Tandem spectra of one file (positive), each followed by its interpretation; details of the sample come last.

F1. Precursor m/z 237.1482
> 237.1474 <1.000> [C14H21O3+ (precursor)]
> 139.0753 <0.701> [C8H11O2+ loss of C6H10O]
> 219.1412 <0.500>
> 109.0650 <0.490> [C7H9O+]
> 151.0753 <0.467> [C9H11O2+ loss of C5H10O]
> 191.0617 <0.392>
> 95.0495 <0.357> [C6H7O+]
> 93.0703 <0.308> [C7H9+]
> 149.0960 <0.304>
> 123.0806 <0.303>
> 99.0808 <0.297> [C6H11O+]
> 99.0444 <0.292> [C5H7O2+]
> 153.0930 <0.291>
> 95.0860 <0.288> [C7H11+]
> 133.1012 <0.287>
> 107.0858 <0.284> [C8H11+]
> 219.1022 <0.277>
> 141.0909 <0.270> [C8H13O2+ loss of C6H8O]
> 161.0959 <0.267> [C11H13O+ loss of C3H8O2]
> 111.0807 <0.265> [C7H11O+]
> 135.0804 <0.255>
> 81.0704 <0.241> [C6H9+]
> 221.1531 <0.240>
> 119.0857 <0.217> [C9H11+]
> 221.1175 <0.204> [C13H17O3+ loss of CH4]
> 125.0962 <0.203>
> 159.1168 <0.202> [C12H15+ loss of C2H6O3]
> 131.0856 <0.196> [C10H11+]
> 209.0692 <0.193>
> 105.0714 <0.189>
> 109.1014 <0.177> [C8H13+]
> 137.0978 <0.174>
> 127.1118 <0.173> [C8H15O+]
> 179.1064 <0.173> [C11H15O2+ loss of C3H6O]
> 97.0652 <0.169> [C6H9O+]
> 121.1012 <0.169>
What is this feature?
C14H21O3+; most likely C14H20O3 as [M+H]+. No structure assigned. RT = 3.2 min.
Possible structures for C14H20O3 [M+H]+ (probability): CC(=O)C=C(C)C12OOC(C=C1C)CC2(C)C: 0.10; not listed: 0.90

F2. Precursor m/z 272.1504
> 272.1502 <1.000> [C14H18N5O+ (precursor)]
> 174.0773 <0.119> [C8H8N5+ loss of C6H10O]
> 173.0695 <0.118> [C8H7N5+•]
> 130.0499 <0.021>
> 219.1015 <0.019>
> 109.0650 <0.017> [C7H9O+]
> 191.1068 <0.016>
> 99.0444 <0.015>
> 237.1126 <0.015> [C14H13N4+ loss of H2O + NH3]
> 211.0755 <0.014>
> 107.0861 <0.014> [C8H11+]
> 95.0859 <0.013> [C7H11+]
> 165.0721 <0.013>
> 175.0810 <0.012>
> 125.0961 <0.012>
> 183.0804 <0.012>
> 95.0497 <0.012> [C6H7O+]
> 251.0868 <0.011>
> 245.0736 <0.011>
> 123.0807 <0.011>
> 81.0706 <0.010> [C6H9+]
> 149.0980 <0.010>
> 111.0807 <0.010> [C7H11O+]
> 212.0789 <0.010>
> 135.0803 <0.009>
> 254.1389 <0.009> [C14H16N5+ loss of H2O]
> 109.1027 <0.009>
> 172.0617 <0.009> [C8H6N5+]
> 184.0839 <0.009>
> 119.0871 <0.009>
> 133.1011 <0.009>
> 83.0497 <0.008> [C5H7O+]
> 97.0662 <0.008>
> 255.1259 <0.008>
> 93.0703 <0.008> [C7H9+]
> 153.0930 <0.008>
Annotation?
[M+H]+ of C14H17N5O; best candidate, uncertain: 1,N6-4-Oxo-(2E)-nonenal-adenine, CCCCCC(=O)Cc1cnc2c3[nH]cnc3ncn12. RT = 2.8 min.
Possible structures for C14H17N5O [M+H]+ (probability): 1,N6-4-Oxo-(2E)-nonenal-adenine, CCCCCC(=O)Cc1cnc2c3[nH]cnc3ncn12: 0.68; not listed: 0.32

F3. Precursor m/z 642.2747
> 181.0494 <1.000> [C9H9O4+]
> 265.1431 <0.198> [C15H21O4+]
> 182.0529 <0.108>
> 343.1020 <0.089> [C15H19O9+]
> 199.0600 <0.085> [C9H11O5+]
> 184.0733 <0.053>
> 325.0912 <0.046> [C15H17O8+]
> 151.0390 <0.042> [C8H7O3+]
Which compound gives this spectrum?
[M+NH4]+ of C30H40O14; a weak lead is COc1cc(C(=O)OCC2OC(OC3CC4(C)COC(C)(C3)C4(O)C=CC(C)=CC(=O)O)C(O)C(O)C2O)cc(OC)c1O or something close to it. RT = 3.0 min.
Possible structures for C30H40O14 [M+NH4]+ (probability): COc1cc(C(=O)OCC2OC(OC3CC4(C)COC(C)(C3)C4(O)C=CC(C)=CC(=O)O)C(O)C(O)C2O)cc(OC)c1O: 0.57; not listed: 0.43

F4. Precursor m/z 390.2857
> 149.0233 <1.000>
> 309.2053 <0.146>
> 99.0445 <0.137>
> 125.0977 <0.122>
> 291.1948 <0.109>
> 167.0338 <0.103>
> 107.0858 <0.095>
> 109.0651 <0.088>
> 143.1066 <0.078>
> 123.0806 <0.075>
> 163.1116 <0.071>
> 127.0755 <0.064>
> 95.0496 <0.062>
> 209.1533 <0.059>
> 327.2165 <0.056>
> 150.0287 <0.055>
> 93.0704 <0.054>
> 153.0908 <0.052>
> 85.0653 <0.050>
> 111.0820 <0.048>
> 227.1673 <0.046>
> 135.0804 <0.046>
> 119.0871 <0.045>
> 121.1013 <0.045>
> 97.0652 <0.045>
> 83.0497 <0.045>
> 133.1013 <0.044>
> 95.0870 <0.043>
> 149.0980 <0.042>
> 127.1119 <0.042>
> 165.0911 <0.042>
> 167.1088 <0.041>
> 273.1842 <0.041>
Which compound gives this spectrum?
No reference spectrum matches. Formula: undetermined. By mass alone: 163.1116 C11H15O+, 143.1066 C8H15O2+, 127.0755 C7H11O2+, 109.0651 C7H9O+, 107.0858 C8H11+, 99.0445 C5H7O2+, 95.0496 C6H7O+, 93.0704 C7H9+, 85.0653 C5H9O+. RT = 3.0 min

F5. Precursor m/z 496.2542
> 107.0494 <1.000> [C7H7O+]
> 187.1116 <0.240> [C13H15O+]
> 133.0648 <0.194> [C9H9O+]
> 281.1532 <0.179>
> 147.0803 <0.099> [C10H11O+]
> 108.0527 <0.075>
> 161.0959 <0.049> [C11H13O+]
> 282.1567 <0.045>
> 181.0494 <0.044> [C9H9O4+]
> 151.0389 <0.044> [C8H7O3+]
What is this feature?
[M+NH4]+ of C25H34O9; a weak lead is OCC1OC(OC(CCc2ccc(O)cc2)CC(O)CCc2ccc(O)cc2)C(O)C(O)C1O or something close to it. RT = 2.8 min.
Possible structures for C25H34O9 [M+NH4]+ (probability): OCC1OC(OC(CCc2ccc(O)cc2)CC(O)CCc2ccc(O)cc2)C(O)C(O)C1O: 0.52; OCC1OC(OC(CCc2ccc(O)cc2)C(O)CCCc2ccc(O)cc2)C(O)C(O)C1O: 0.06; not listed: 0.42

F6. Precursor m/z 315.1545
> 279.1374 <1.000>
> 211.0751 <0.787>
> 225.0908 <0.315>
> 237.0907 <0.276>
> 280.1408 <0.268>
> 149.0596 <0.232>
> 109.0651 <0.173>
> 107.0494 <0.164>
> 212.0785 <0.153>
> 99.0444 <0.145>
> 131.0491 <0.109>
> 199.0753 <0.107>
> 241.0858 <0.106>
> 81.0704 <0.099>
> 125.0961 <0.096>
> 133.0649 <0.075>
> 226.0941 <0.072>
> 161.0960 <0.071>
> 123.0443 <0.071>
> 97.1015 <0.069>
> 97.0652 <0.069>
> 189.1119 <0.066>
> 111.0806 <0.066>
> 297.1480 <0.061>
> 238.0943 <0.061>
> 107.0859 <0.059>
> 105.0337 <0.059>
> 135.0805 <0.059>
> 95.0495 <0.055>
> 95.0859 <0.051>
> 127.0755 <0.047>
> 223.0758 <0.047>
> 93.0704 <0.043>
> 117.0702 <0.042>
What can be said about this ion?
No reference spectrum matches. Formula: undetermined. By mass alone: 123.0443 C7H7O2+, 111.0806 C7H11O+, 109.0651 C7H9O+, 107.0859 C8H11+, 107.0494 C7H7O+, 99.0444 C5H7O2+, 97.1015 C7H13+, 97.0652 C6H9O+, 95.0859 C7H11+, 95.0495 C6H7O+, 81.0704 C6H9+. RT = 3.1 min

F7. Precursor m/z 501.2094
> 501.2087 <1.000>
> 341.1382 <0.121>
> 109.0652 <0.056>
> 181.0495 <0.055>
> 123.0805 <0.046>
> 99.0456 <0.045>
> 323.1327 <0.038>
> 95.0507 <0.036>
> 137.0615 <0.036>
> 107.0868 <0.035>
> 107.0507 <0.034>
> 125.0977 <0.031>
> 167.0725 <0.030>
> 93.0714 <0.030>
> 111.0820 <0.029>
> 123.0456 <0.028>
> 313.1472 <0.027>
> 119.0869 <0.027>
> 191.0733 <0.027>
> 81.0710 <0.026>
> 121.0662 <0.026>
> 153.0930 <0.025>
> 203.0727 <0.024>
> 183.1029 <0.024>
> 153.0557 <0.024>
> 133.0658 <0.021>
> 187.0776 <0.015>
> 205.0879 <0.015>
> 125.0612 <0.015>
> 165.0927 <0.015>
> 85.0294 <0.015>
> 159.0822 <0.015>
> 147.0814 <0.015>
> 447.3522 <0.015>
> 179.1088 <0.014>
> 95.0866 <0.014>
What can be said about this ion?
Ion formula C25H34NaO9+; adduct and structure open. This ion alone may not settle the call. RT = 2.9 min

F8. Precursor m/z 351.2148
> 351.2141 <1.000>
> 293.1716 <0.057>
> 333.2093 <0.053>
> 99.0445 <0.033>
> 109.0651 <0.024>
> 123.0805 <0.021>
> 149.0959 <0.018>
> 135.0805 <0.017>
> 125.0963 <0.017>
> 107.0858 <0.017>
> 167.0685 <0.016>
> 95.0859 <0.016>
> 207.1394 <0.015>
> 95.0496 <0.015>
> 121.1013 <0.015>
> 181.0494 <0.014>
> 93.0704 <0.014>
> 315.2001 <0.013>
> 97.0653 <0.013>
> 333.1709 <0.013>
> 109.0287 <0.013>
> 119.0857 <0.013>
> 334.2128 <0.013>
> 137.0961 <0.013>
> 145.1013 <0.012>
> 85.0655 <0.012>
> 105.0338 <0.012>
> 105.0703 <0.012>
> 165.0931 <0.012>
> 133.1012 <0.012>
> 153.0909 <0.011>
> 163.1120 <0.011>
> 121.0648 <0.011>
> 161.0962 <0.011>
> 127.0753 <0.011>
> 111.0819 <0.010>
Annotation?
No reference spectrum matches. Formula: undetermined. By mass alone: 145.1013 C11H13+, 137.0961 C9H13O+, 127.0753 C7H11O2+, 121.0648 C8H9O+, 119.0857 C9H11+, 109.0651 C7H9O+, 109.0287 C6H5O2+, 107.0858 C8H11+, 105.0703 C8H9+, 99.0445 C5H7O2+, 97.0653 C6H9O+, 95.0859 C7H11+, 95.0496 C6H7O+, 93.0704 C7H9+, 85.0655 C5H9O+. RT = 2.9 min

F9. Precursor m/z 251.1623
> 251.1616 <1.000> [C13H24NaO3+ (precursor)]
> 99.0445 <0.141> [C5H7O2+]
> 105.0338 <0.124>
> 109.0651 <0.124> [C7H9O+]
> 107.0859 <0.121> [C8H11+]
> 175.1116 <0.120>
> 133.1012 <0.105>
> 81.0704 <0.103> [C6H9+]
> 93.0704 <0.098> [C7H9+]
> 233.1534 <0.097>
> 147.1167 <0.096> [C11H15+]
> 105.0702 <0.096> [C8H9+]
> 123.0807 <0.093>
> 85.0653 <0.091> [C5H9O+]
> 217.1256 <0.090>
> 95.0859 <0.089> [C7H11+]
> 135.0804 <0.087>
> 119.0871 <0.084>
> 229.0744 <0.081>
> 95.0495 <0.081> [C6H7O+]
> 145.1031 <0.079>
> 235.1331 <0.078>
> 230.0742 <0.077>
> 125.0962 <0.070>
> 121.0664 <0.069>
> 109.1015 <0.069> [C8H13+]
> 121.1013 <0.063>
> 137.0978 <0.061>
> 173.1349 <0.057>
> 149.0961 <0.057>
> 131.0856 <0.056> [C10H11+]
> 111.0820 <0.056>
> 163.1116 <0.054> [C11H15O+ loss of C2H9NaO2]
> 157.1033 <0.054>
> 113.0599 <0.052> [C6H9O2+]
> 153.0909 <0.052>
Which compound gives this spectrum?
Best ion formula, uncertain: C13H24NaO3+. RT = 3.0 min

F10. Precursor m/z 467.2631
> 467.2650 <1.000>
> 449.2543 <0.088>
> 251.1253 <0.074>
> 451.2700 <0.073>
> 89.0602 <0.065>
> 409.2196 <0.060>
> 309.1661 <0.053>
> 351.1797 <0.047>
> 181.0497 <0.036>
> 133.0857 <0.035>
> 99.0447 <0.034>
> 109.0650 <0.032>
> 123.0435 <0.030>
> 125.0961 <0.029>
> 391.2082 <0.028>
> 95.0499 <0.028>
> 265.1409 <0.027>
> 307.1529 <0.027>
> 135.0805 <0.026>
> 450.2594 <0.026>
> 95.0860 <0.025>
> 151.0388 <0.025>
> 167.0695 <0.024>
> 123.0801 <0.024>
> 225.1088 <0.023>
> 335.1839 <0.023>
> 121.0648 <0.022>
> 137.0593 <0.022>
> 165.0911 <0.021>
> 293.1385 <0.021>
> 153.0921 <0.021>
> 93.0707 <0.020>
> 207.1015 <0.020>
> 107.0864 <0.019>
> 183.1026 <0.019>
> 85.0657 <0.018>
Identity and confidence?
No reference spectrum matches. Formula: undetermined. Losses from the precursor: H2O to 449.2543. By mass alone: 121.0648 C8H9O+, 109.0650 C7H9O+, 99.0447 C5H7O2+, 95.0860 C7H11+, 95.0499 C6H7O+, 89.0602 C4H9O2+. RT = 2.9 min

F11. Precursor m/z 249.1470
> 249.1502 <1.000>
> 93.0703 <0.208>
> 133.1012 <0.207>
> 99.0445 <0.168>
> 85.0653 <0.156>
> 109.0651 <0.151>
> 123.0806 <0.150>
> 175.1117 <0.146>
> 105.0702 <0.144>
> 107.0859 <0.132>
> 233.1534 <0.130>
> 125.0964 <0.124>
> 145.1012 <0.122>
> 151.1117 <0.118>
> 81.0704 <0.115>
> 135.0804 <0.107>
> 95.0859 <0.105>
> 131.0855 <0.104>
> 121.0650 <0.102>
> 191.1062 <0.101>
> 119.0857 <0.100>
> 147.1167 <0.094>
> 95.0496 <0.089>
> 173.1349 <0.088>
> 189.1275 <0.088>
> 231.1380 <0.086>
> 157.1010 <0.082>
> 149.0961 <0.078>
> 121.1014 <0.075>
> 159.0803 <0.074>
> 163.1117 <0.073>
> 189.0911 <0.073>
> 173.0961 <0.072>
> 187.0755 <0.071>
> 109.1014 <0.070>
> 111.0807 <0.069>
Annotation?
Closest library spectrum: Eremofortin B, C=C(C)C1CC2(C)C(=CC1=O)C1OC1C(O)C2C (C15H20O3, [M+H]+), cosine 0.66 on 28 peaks; too weak to name it. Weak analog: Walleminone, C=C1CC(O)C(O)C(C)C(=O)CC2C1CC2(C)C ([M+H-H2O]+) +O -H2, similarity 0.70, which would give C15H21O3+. Formula: undetermined. By mass alone: 163.1117 C11H15O+, 157.1010 C12H13+, 151.1117 C10H15O+, 147.1167 C11H15+, 145.1012 C11H13+, 131.0855 C10H11+, 121.0650 C8H9O+, 119.0857 C9H11+, 111.0807 C7H11O+, 109.1014 C8H13+, 109.0651 C7H9O+, 107.0859 C8H11+, 105.0702 C8H9+, 99.0445 C5H7O2+, 95.0859 C7H11+, 95.0496 C6H7O+, 93.0703 C7H9+, 85.0653 C5H9O+, 81.0704 C6H9+. RT = 3.2 min

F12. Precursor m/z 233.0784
> 233.0783 <1.000> [C11H14NaO4+ (precursor)]
> 109.0263 <0.337> [C4H6NaO2+]
> 147.0784 <0.181> [C8H12NaO+ loss of C3H2O3]
> 175.1116 <0.136>
> 107.0858 <0.095> [C8H11+]
> 123.0807 <0.093>
> 157.1012 <0.088>
> 215.1430 <0.083>
> 93.0703 <0.073> [C7H9+]
> 145.1011 <0.071>
> 119.0857 <0.070> [C9H11+]
> 105.0703 <0.068> [C8H9+]
> 81.0704 <0.068> [C6H9+]
> 133.1012 <0.067>
> 173.0963 <0.066>
> 173.1326 <0.065>
> 95.0860 <0.063> [C7H11+]
> 109.0664 <0.056>
> 147.1187 <0.056>
> 159.1167 <0.053>
> 135.0820 <0.050>
> 151.0759 <0.049> [C9H11O2+ loss of C2H3NaO2]
> 121.0664 <0.046>
> 217.1223 <0.046>
> 131.0858 <0.045> [C10H11+]
> 163.1138 <0.044>
> 95.0496 <0.044> [C6H7O+]
> 197.1352 <0.040>
> 79.0547 <0.039> [C6H7+]
> 99.0445 <0.039> [C5H7O2+]
> 187.1118 <0.037>
> 187.1481 <0.036>
> 149.0982 <0.036>
> 189.1270 <0.036>
> 191.1455 <0.035>
> 125.0613 <0.035>
What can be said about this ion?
[M+Na]+ of C11H14O4; best candidate, uncertain: 2-(2-Hydroxyethoxy)ethyl benzoate, O=C(OCCOCCO)c1ccccc1. This ion alone may not settle the call. RT = 3.0 min

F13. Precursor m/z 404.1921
> 272.1502 <1.000> [C14H18N5O+]
> 167.0701 <0.301> [C9H11O3+]
> 273.1532 <0.189>
> 404.1914 <0.099> [C19H26N5O5+ (precursor)]
> 193.0859 <0.065> [C11H13O3+]
> 163.0752 <0.055> [C10H11O2+]
Identity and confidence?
C19H26N5O5+; most likely C19H25N5O5 as [M+H]+. No structure assigned. RT = 2.8 min.
Possible structures for C19H25N5O5 [M+H]+ (probability): CCCCCC(=O)Cc1cnc2c3ncn(C4OC(CO)C(O)C4O)c3ncn12 (in silico): 0.18; Nc1nc(C#CCCCC2(O)CCC2)nc2c1ncn2C1OC(CO)C(O)C1O: 0.03; not listed: 0.79

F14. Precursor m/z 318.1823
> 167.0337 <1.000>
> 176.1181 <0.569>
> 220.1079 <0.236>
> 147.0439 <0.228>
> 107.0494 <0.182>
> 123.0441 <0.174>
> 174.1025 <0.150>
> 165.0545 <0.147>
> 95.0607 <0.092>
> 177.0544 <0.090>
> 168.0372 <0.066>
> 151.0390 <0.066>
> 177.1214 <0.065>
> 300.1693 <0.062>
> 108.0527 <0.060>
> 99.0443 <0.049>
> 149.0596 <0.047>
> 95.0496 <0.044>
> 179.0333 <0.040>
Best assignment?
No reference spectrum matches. Formula: undetermined. By mass alone: 174.1025 C10H12N3+, 123.0441 C7H7O2+, 107.0494 C7H7O+, 95.0607 C5H7N2+. RT = 2.9 min

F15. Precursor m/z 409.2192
> 409.2196 <1.000> [C20H34NaO7+ (precursor)]
> 391.2087 <0.120> [C20H32NaO6+ loss of H2O]
> 125.0962 <0.038>
> 99.0444 <0.035> [C5H7O2+]
> 109.0651 <0.031> [C7H9O+]
> 95.0496 <0.029> [C6H7O+]
> 123.0805 <0.028>
> 392.2122 <0.028>
> 167.0723 <0.027>
> 107.0858 <0.025> [C8H11+]
> 121.1011 <0.022>
> 149.0960 <0.022>
> 95.0860 <0.021> [C7H11+]
> 85.0653 <0.021> [C5H9O+]
> 97.0652 <0.020> [C6H9O+]
> 137.0978 <0.020>
> 135.0806 <0.020>
> 165.0908 <0.019> [C10H13O2+]
> 133.1011 <0.019>
> 83.0497 <0.018> [C5H7O+]
> 257.0447 <0.018>
> 153.0909 <0.018>
> 163.1116 <0.018> [C11H15O+]
> 127.0757 <0.017> [C7H11O2+]
> 109.1027 <0.017>
> 111.0819 <0.016>
> 155.1067 <0.015> [C9H15O2+]
> 123.0444 <0.015> [C7H7O2+]
> 393.2312 <0.015>
> 93.0712 <0.015>
> 105.0701 <0.015> [C8H9+]
> 81.0704 <0.015> [C6H9+]
> 125.0612 <0.014>
> 121.0650 <0.014> [C8H9O+]
> 139.0754 <0.014> [C8H11O2+]
> 127.1120 <0.014> [C8H15O+]
Best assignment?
C20H34NaO7+; most likely C20H34O7 as [M+Na]+. No structure assigned. RT = 2.7 min

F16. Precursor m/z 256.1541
> 95.0859 <1.000> [C7H11+]
> 221.1169 <0.760> [C13H17O3+ loss of H2O + NH3]
> 239.1271 <0.640> [C13H19O4+ loss of NH3]
> 181.1221 <0.587> [C11H17O2+ loss of C2H5NO2]
> 95.0496 <0.586> [C6H7O+]
> 121.1014 <0.569>
> 241.1429 <0.557>
> 101.0600 <0.550> [C5H9O2+]
> 129.0547 <0.473> [C6H9O3+]
> 179.1067 <0.471> [C11H15O2+ loss of C2H7NO2]
> 93.0703 <0.450> [C7H9+]
> 213.0907 <0.438>
> 111.0807 <0.430> [C7H11O+]
> 99.0445 <0.416> [C5H7O2+]
> 223.1326 <0.411>
> 81.0704 <0.391> [C6H9+]
> 133.1011 <0.355>
> 149.0597 <0.354>
> 197.1197 <0.352>
> 105.0337 <0.346> [C7H5O+]
> 203.1065 <0.343> [C13H15O2+ loss of 2 H2O + NH3]
> 109.0650 <0.326> [C7H9O+]
> 119.0871 <0.324>
> 123.0805 <0.306>
> 85.0654 <0.300> [C5H9O+]
> 165.0910 <0.296> [C10H13O2+ loss of C3H9NO2]
> 151.1136 <0.295>
> 193.1252 <0.284>
> 163.1114 <0.281> [C11H15O+ loss of C2H7NO3]
> 214.0944 <0.281>
> 141.0909 <0.276> [C8H13O2+]
> 107.0858 <0.273> [C8H11+]
> 109.1014 <0.270> [C8H13+]
> 137.0613 <0.264>
> 137.0961 <0.240> [C9H13O+]
> 153.0909 <0.231>
Identity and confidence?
C13H22NO4+; most likely C13H18O4 as [M+NH4]+. No structure assigned. RT = 3.0 min

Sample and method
Species named by the depositors: Bike
Mass spectrometer: Q Exactive
Preparation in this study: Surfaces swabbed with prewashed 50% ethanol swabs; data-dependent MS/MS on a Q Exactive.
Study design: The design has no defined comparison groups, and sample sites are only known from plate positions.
Run details: extract: 50% ethanol swab; material: swab of bike, helmet or lock surface; setting: bike and helmet surfaces
Dataset: Wide MS Course Human Habitat Group 1
